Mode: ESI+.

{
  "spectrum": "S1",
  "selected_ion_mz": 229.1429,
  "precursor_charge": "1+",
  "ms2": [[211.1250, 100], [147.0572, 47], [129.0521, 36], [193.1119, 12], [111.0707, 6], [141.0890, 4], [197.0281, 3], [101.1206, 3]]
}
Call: Best ion formula, uncertain: C12H21O4+. This scan alone may not settle the call. Much of the strong signal is not assigned to this ion. Eluted at 19.5 min.

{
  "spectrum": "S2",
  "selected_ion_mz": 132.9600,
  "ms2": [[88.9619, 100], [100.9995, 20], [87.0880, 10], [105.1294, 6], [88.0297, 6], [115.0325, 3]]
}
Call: Reads as inorganic or metal-containing ion. This scan alone may not settle the call. (p = 0.78). Eluted at 19.5 min.

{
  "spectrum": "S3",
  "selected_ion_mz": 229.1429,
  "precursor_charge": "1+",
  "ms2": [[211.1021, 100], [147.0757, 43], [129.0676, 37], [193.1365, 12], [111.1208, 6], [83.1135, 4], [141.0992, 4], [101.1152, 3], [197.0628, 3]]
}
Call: Best ion formula, uncertain: C12H21O4+. This scan alone may not settle the call. Much of the strong signal is not assigned to this ion. Eluted at 19.4 min.

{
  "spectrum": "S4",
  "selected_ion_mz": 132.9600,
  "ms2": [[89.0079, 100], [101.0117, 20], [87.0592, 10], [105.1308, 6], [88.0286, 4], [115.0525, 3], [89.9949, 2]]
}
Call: Reads as inorganic or metal-containing ion. This scan alone may not settle the call. (p = 0.78). Eluted at 19.4 min.

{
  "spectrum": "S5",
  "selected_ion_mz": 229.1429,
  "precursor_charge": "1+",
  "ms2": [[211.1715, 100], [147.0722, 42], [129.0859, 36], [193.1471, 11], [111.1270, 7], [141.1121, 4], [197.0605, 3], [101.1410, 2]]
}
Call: Best ion formula, uncertain: C12H21O4+. This scan alone may not settle the call. Much of the strong signal is not assigned to this ion. Eluted at 19.5 min.

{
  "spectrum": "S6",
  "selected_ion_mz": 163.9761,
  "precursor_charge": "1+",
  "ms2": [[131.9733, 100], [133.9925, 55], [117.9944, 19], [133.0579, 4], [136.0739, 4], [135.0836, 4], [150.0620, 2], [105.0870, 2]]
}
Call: Reads as inorganic or metal-containing ion. This scan alone may not settle the call. (p = 0.64). Eluted at 19.4 min.

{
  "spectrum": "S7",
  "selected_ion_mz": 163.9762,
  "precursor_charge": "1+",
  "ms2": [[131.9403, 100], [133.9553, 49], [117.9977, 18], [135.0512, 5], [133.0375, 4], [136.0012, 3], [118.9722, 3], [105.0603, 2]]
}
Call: Reads as inorganic or metal-containing ion. This scan alone may not settle the call. (p = 0.76). Eluted at 19.5 min.

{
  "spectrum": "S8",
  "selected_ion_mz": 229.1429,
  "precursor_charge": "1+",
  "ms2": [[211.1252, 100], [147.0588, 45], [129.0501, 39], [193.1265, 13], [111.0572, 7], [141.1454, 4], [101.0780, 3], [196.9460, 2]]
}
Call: Best ion formula, uncertain: C12H21O4+. This scan alone may not settle the call. Much of the strong signal is not assigned to this ion. Eluted at 19.4 min.

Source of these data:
Sample origin: Homo sapiens
Mass spectrometer: LTQ Orbitrap Velos (Thermo Scientific)
Material: maternal plasma
Study: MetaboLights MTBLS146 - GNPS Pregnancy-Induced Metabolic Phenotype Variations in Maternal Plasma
